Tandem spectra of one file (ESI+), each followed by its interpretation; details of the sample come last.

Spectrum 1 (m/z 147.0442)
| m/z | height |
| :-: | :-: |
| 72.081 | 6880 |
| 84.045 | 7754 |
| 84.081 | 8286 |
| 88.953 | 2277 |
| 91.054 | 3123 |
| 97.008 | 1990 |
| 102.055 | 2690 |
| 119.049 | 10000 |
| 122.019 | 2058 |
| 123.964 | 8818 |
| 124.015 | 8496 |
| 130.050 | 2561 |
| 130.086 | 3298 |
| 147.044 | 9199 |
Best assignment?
Precursor loses CO to 119.049. Small ions: 91.054 C7H7+, 84.081 C5H10N+, 84.045 C4H6NO+, 72.081 C4H10N+. Often a marker: 91.054 (benzyl or tropylium), 84.081 (lysine or pipecolate immonium), 84.045 (glutamate or glutamine fragment); isomers are possible. Formula: undetermined. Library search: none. tR 2.0 min.

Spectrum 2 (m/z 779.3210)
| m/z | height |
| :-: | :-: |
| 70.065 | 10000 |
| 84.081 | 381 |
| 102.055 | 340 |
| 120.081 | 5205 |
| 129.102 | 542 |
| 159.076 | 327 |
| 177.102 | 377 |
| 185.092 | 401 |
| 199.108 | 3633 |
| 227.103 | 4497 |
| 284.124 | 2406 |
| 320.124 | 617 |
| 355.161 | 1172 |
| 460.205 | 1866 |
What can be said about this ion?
Tentative composition C33H47N8O14+. Confidence 0.73. tR 2.1 min.
Peaks: 70.065: C4H8N+; 120.081: C8H10N+; 129.102: C6H13N2O+; 185.092: C8H13N2O3+; 199.108: C9H15N2O3+; 227.103: C10H15N2O4+; 284.124: C12H18N3O5+; 320.124: C15H18N3O5+

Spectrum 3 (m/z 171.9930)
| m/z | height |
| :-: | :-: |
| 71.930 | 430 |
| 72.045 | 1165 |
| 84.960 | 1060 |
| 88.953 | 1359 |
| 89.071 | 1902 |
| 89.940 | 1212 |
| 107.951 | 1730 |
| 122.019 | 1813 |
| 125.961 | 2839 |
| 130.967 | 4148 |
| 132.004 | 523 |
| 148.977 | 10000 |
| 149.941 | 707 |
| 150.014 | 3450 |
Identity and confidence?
Reads as inorganic or metal-containing ion. Confidence 0.80. tR 2.1 min.
